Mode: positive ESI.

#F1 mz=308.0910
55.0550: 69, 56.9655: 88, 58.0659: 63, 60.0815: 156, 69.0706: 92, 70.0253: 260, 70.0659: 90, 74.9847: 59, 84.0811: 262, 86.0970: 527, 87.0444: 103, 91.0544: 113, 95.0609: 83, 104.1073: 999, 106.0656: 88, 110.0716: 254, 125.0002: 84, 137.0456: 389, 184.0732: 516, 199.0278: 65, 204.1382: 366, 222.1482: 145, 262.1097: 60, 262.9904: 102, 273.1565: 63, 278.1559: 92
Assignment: By mass alone: 106.0656 C7H8N+, 104.1073 C5H14NO+, 95.0609 C5H7N2+, 91.0544 C7H7+, 87.0444 C4H7O2+, 86.0970 C5H12N+, 84.0811 C5H10N+, 70.0659 C4H8N+, 69.0706 C5H9+, 60.0815 C3H10N+, 58.0659 C3H8N+, 55.0550 C4H7+. Commonly read as 104.1073 (choline), 84.0811 (lysine or pipecolate immonium), though other structures fit. Formula: undetermined. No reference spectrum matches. It comes off at 3.2 min.

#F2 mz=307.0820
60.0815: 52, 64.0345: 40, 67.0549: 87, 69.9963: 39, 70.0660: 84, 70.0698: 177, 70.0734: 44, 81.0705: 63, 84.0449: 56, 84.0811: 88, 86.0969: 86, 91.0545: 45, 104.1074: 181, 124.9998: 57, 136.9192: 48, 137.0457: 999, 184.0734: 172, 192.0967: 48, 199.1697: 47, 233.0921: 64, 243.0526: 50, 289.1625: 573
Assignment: Ion formula probably C16H11N4O3+. The call may need more than this one scan. Estimated probability 0.64. It comes off at 3.2 min.
Peak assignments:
- 243.0526 C11H7N4O3+ (C5H4 lost)
- 137.0457 C5H5N4O+
- 124.9998 C4HN2O3+

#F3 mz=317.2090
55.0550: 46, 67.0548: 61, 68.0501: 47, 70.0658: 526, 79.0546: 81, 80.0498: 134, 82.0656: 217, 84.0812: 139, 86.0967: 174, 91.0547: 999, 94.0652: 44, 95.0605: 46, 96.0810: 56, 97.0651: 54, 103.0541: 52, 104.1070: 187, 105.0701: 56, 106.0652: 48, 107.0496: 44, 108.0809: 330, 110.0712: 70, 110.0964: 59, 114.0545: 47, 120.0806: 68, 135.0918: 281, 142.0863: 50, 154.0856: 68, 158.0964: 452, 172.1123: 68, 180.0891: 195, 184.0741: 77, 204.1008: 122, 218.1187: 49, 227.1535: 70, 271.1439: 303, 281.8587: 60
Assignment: By mass alone: 108.0809 C7H10N+, 105.0701 C8H9+, 104.1070 C5H14NO+, 96.0810 C6H10N+, 91.0547 C7H7+, 86.0967 C5H12N+, 84.0812 C5H10N+, 82.0656 C5H8N+, 80.0498 C5H6N+, 79.0546 C6H7+, 70.0658 C4H8N+, 67.0548 C5H7+. Commonly read as 104.1070 (choline), 91.0547 (benzyl or tropylium), 70.0658 (proline immonium), though other structures fit. Formula: undetermined. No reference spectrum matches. It comes off at 3.2 min.

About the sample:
Source: Papio
Mass spectrometer: Q Exactive
Preparation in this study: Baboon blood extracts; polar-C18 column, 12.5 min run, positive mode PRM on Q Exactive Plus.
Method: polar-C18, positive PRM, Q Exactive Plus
Material: blood
Study: Massive UTEP BB Pos PRM 04192019
